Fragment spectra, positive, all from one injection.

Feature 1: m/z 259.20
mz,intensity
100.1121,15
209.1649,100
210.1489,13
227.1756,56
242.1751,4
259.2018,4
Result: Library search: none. Formula: undetermined. RT 1871 s.

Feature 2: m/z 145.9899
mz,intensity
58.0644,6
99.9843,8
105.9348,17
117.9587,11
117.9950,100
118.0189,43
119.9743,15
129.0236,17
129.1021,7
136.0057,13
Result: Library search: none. Formula: undetermined. RT 1883 s.

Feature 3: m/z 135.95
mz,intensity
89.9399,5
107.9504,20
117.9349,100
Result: Reads as inorganic or metal-containing ion. Estimated probability 0.80. RT 1893 s.

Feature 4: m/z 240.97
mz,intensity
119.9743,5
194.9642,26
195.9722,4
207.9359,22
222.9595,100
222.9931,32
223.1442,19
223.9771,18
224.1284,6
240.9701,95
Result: Reads as inorganic or metal-containing ion. Estimated probability 0.80. RT 1897 s.

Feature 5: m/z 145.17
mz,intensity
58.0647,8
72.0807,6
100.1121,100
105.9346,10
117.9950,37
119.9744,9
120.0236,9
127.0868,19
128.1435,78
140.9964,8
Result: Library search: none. Formula: undetermined. RT 1902 s.

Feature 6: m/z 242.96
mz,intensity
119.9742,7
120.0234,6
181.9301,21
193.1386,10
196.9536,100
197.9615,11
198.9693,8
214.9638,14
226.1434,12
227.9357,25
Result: Reads as inorganic or metal-containing ion. Estimated probability 0.80. RT 1903 s.

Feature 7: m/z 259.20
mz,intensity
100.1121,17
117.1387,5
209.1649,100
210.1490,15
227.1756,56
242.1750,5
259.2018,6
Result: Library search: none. Formula: undetermined. RT 1906 s.

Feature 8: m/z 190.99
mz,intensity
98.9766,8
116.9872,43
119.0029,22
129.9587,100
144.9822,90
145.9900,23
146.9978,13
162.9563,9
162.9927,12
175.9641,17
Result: Reads as inorganic or metal-containing ion. Estimated probability 0.80. RT 1916 s.

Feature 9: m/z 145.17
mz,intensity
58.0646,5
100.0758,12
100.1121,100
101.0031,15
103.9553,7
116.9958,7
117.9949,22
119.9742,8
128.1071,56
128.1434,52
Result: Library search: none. Formula: undetermined. RT 1937 s.

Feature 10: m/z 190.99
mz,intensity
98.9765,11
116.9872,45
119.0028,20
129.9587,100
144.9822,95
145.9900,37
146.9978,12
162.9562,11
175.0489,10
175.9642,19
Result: Reads as inorganic or metal-containing ion. Estimated probability 0.80. RT 1950 s.

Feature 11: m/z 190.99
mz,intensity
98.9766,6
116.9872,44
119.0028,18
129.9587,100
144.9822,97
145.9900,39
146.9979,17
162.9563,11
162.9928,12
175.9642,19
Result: Reads as inorganic or metal-containing ion. Estimated probability 0.80. RT 1984 s.

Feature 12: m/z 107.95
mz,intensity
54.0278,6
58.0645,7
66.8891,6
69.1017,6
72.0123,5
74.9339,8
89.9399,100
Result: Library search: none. Formula: undetermined. RT 1994 s.

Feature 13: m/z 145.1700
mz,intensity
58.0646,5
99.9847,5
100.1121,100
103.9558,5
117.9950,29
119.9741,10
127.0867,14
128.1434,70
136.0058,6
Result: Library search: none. Formula: undetermined. RT 2008 s.

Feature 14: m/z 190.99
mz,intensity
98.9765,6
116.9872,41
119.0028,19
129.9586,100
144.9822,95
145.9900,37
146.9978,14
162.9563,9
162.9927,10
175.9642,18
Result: Reads as inorganic or metal-containing ion. Estimated probability 0.80. RT 2035 s.

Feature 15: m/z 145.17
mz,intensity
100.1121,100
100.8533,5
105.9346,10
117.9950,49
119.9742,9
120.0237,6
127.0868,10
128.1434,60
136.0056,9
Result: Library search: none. Formula: undetermined. RT 2040 s.

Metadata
Source given for the study: environmental samples
Mass spectrometer: LTQ Orbitrap Velos Pro
Material: stream water
Treatment: DBNPA biocide
Setting: West Elk stream
Time: day 14
Microcosm type: biotic
Health: hydraulic fracturing unimpacted
Title: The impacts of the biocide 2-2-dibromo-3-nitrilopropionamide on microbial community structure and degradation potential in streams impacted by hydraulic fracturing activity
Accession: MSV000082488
